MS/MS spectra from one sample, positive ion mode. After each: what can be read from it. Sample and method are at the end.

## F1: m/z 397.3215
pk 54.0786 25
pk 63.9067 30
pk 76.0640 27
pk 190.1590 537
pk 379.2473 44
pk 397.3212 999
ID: Best ion formula, uncertain: C26H41N2O+. Confidence 0.82. RT 188 s.
Fragment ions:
- m/z 190.1590 C13H20N+
- m/z 397.3212 C26H41N2O+ (precursor)

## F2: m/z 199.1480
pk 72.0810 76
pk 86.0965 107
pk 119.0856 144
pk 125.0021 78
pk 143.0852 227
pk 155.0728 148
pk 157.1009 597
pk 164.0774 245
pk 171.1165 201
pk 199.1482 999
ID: Mass differences fit C2H4 to 171.1165, C3H6 to 157.1009, C4H8 to 143.0852. Small ions: 171.1165 C13H15+, 157.1009 C12H13+, 143.0852 C11H11+, 119.0856 C9H11+. RT 158 s.

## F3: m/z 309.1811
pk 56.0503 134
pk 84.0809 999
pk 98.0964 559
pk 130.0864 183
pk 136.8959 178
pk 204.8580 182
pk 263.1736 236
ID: Best ion formula, uncertain: C16H25N2O4+. Another ion of the same compound would help confirm this. Confidence 0.51. RT 116 s.
Fragment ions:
- m/z 56.0503 C3H6N+
- m/z 84.0809 C5H10N+
- m/z 98.0964 C6H12N+
- m/z 130.0864 C6H12NO2+

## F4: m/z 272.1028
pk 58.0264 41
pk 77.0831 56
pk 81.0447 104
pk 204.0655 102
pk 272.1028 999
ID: Best ion formula, uncertain: C14H14N3O3+. Confidence 0.64. RT 128 s.
Fragment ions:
- m/z 81.0447 C4H5N2+
- m/z 204.0655 C11H10NO3+ (loss of C3H4N2)
- m/z 272.1028 C14H14N3O3+ (precursor)
Ranked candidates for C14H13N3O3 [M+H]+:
- Cc1cc(=O)oc2ccn(CCn3cccn3)c(=O)c12 0.33
- other 0.67

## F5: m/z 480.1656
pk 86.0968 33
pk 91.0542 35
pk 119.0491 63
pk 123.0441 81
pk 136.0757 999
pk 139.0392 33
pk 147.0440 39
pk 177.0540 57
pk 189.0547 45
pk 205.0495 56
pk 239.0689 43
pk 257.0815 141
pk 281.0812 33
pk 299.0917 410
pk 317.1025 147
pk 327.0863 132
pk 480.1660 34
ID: C26H26NO8+; most likely C26H25NO8 as [M+H]+. No structure assigned. Class: Carboxylic acids and derivatives. Confidence 0.76. RT 183 s.
Fragment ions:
- m/z 119.0491 C8H7O+
- m/z 123.0441 C7H7O2+
- m/z 136.0757 C8H10NO+
- m/z 177.0540 C10H9O3+
- m/z 189.0547 C11H9O3+
- m/z 205.0495 C11H9O4+
- m/z 257.0815 C15H13O4+
- m/z 299.0917 C17H15O5+
- m/z 317.1025 C17H17O6+
- m/z 327.0863 C18H15O6+
- m/z 480.1660 C26H26NO8+ (precursor)
Ranked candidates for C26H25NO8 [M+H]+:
- Cc1cc(Cc2cc(C)c(O)c(C(=O)NC(Cc3ccc(O)cc3)C(=O)O)c2)cc(C(=O)O)c1O (in silico) 0.11
- other 0.89

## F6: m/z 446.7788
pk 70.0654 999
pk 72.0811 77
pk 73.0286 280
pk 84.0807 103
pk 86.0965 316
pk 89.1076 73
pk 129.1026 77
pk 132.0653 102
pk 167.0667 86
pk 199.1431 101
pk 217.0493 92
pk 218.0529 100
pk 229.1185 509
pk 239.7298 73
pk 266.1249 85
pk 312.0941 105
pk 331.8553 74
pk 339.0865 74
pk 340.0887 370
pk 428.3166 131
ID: Small ions: 132.0653 C5H10NO3+, 129.1026 C6H13N2O+, 89.1076 C4H13N2+, 86.0965 C5H12N+, 84.0807 C5H10N+, 73.0286 C3H5O2+, 72.0811 C4H10N+, 70.0654 C4H8N+. RT 160 s.

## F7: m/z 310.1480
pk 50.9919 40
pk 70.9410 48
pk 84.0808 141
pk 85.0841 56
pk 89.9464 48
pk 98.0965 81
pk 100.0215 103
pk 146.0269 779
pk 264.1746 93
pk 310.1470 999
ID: Small ions: 98.0965 C6H12N+, 84.0808 C5H10N+. RT 121 s.

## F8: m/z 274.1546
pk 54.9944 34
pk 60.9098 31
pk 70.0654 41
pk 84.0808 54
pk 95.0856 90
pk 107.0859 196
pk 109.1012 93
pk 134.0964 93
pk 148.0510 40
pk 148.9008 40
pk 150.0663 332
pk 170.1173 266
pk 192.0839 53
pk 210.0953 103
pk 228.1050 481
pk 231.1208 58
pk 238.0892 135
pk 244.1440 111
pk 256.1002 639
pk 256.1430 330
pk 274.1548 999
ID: Mass differences fit H2O to 256.1430, CH2O to 244.1440. Small ions: 170.1173 C9H16NO2+, 134.0964 C9H12N+, 109.1012 C8H13+, 107.0859 C8H11+, 95.0856 C7H11+, 84.0808 C5H10N+, 70.0654 C4H8N+. RT 139 s.

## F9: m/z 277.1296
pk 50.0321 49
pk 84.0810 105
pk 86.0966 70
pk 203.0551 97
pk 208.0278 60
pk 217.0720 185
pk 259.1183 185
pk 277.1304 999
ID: Best ion formula, uncertain: C12H22NO4S+. What was isolated is the M+1 isotope of that ion. RT 150 s.

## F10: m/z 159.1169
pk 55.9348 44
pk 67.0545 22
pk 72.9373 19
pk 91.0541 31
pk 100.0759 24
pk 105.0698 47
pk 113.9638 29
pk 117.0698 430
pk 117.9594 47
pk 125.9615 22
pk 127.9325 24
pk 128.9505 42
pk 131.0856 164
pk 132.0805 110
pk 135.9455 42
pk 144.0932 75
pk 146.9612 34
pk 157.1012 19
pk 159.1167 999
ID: Composition C12H15+; not identified further. A better scan would help confirm this. Confidence 0.98. RT 152 s.
Fragment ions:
- m/z 67.0545 C5H7+ (loss of C7H8)
- m/z 91.0541 C7H7+ (loss of C5H8)
- m/z 105.0698 C8H9+ (loss of C4H6)
- m/z 117.0698 C9H9+ (loss of C3H6)
- m/z 131.0856 C10H11+ (loss of C2H4)
- m/z 144.0932 C11H12+•
- m/z 159.1167 C12H15+ (precursor)
Ranked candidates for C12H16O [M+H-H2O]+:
- 4,6-dimethyl-1,2,3,4-tetrahydronaphthalen-1-ol, Cc1ccc2c(c1)C(C)CCC2O 0.08
- 1,6-dimethyl-3,4-dihydro-2H-naphthalen-1-ol, Cc1ccc2c(c1)CCCC2(C)O 0.08
- 4,5-dimethyl-1,2,3,4-tetrahydronaphthalen-1-ol, Cc1cccc2c1C(C)CCC2O 0.05
- 2,2,5-trimethyl-1,3-dihydroinden-1-ol, Cc1ccc2c(c1)CC(C)(C)C2O 0.03
- other 0.76

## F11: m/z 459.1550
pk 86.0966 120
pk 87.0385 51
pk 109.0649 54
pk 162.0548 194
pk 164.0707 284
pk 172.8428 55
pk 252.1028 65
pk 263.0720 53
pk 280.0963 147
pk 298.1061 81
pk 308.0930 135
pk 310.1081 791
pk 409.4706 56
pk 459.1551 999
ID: Small ions: 109.0649 C7H9O+, 86.0966 C5H12N+. RT 172 s.

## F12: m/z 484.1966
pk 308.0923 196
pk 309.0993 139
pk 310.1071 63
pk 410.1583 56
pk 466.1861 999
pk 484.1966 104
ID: Best ion formula, uncertain: C26H30NO8+. Confidence 0.76. RT 195 s.
Fragment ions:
- m/z 308.0923 C18H14NO4+
- m/z 309.0993 C18H15NO4+•
- m/z 310.1071 C18H16NO4+
- m/z 466.1861 C26H28NO7+ (loss of H2O)
- m/z 484.1966 C26H30NO8+ (precursor)

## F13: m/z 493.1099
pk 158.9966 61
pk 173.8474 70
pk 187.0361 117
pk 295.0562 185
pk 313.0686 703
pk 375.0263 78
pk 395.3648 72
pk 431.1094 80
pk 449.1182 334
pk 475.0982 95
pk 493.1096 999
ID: Best ion formula, uncertain: C24H22NaO10+. Confidence 0.75. RT 167 s.
Fragment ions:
- m/z 187.0361 C9H8NaO3+
- m/z 313.0686 C15H14NaO6+
- m/z 431.1094 C23H20NaO7+ (loss of CH2O3)
- m/z 493.1096 C24H22NaO10+ (precursor)

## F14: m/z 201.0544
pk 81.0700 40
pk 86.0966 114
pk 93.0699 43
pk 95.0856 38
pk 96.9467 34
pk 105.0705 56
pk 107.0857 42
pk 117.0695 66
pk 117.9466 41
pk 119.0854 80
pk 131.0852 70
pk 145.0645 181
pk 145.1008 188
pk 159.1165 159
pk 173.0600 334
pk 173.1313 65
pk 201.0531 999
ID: Mass differences fit CO to 173.0600. RT 169 s.

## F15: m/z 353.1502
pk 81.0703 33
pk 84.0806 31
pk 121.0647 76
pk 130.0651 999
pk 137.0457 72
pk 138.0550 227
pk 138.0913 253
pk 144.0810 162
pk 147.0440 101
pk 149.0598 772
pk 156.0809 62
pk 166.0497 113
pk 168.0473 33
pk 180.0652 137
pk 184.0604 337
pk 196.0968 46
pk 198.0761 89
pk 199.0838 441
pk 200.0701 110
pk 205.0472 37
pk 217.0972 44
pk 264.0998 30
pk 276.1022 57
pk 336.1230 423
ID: C20H21N2O4+; most likely C20H20N2O4 as [M+H]+. No structure assigned. Confidence 0.87. RT 179 s.
Fragment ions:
- m/z 121.0647 C8H9O+
- m/z 130.0651 C9H8N+
- m/z 138.0550 C7H8NO2+
- m/z 138.0913 C8H12NO+
- m/z 144.0810 C10H10N+
- m/z 147.0440 C9H7O2+
- m/z 149.0598 C9H9O2+
- m/z 156.0809 C11H10N+
- m/z 166.0497 C8H8NO3+
- m/z 180.0652 C9H10NO3+
- m/z 184.0604 C8H10NO4+
- m/z 196.0968 C10H14NO3+
- m/z 198.0761 C9H12NO4+
- m/z 199.0838 C9H13NO4+•
- m/z 200.0701 C12H10NO2+
- m/z 217.0972 C12H13N2O2+
- m/z 276.1022 C18H14NO2+ (loss of C2H7NO2)
- m/z 336.1230 C20H18NO4+ (loss of NH3)
Ranked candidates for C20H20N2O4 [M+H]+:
- O=C(O)C(Cc1c[nH]c2ccccc12)NCC=Cc1ccc(O)c(O)c1 (in silico) 0.20
- O=C(O)C(Cc1c[nH]c2ccccc12)NCc1ccc2c(c1)OCCO2 0.07
- other 0.73

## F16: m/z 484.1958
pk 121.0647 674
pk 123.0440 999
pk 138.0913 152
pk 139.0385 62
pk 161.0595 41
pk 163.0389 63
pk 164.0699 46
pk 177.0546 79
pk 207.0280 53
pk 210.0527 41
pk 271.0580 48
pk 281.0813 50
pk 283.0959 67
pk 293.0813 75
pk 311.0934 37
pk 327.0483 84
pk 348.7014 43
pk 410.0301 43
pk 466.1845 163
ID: Best ion formula, uncertain: C26H30NO8+. Confidence 0.53. RT 169 s.
Fragment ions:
- m/z 121.0647 C8H9O+
- m/z 123.0440 C7H7O2+
- m/z 138.0913 C8H12NO+
- m/z 139.0385 C7H7O3+
- m/z 161.0595 C10H9O2+
- m/z 163.0389 C9H7O3+
- m/z 164.0699 C9H10NO2+
- m/z 177.0546 C10H9O3+
- m/z 207.0280 C10H7O5+
- m/z 281.0813 C17H13O4+
- m/z 283.0959 C17H15O4+
- m/z 293.0813 C18H13O4+
- m/z 466.1845 C26H28NO7+ (loss of H2O)

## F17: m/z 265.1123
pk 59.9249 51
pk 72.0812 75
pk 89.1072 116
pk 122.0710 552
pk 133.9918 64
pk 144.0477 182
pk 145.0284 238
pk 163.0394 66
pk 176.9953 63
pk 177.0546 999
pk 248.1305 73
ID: Composition C12H17N4OS+; not identified further. RT 65 s.

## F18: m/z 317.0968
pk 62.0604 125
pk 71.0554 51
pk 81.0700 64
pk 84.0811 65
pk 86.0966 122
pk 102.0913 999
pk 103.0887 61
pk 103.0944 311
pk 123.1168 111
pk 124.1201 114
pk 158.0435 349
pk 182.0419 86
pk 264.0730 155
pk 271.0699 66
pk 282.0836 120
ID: Best ion formula, uncertain: C11H14N6NaO4+. Another ion of the same compound would help confirm this. Confidence 0.73. RT 123 s.
Fragment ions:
- m/z 62.0604 C2H8NO+
- m/z 81.0700 C6H9+
- m/z 84.0811 C5H10N+
- m/z 86.0966 C5H12N+
- m/z 102.0913 C5H12NO+
- m/z 158.0435 C5H5N5Na+
- m/z 182.0419 C6H9NNaO4+
- m/z 264.0730 C10H10N5O4+ (loss of CH4NNa)

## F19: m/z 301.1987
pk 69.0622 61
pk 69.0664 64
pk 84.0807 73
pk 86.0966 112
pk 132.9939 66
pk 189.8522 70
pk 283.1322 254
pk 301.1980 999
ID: Small ions: 86.0966 C5H12N+, 84.0807 C5H10N+. RT 135 s.

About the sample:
Source given for the study: environmental samples
Acquired on: Q Exactive
Preparation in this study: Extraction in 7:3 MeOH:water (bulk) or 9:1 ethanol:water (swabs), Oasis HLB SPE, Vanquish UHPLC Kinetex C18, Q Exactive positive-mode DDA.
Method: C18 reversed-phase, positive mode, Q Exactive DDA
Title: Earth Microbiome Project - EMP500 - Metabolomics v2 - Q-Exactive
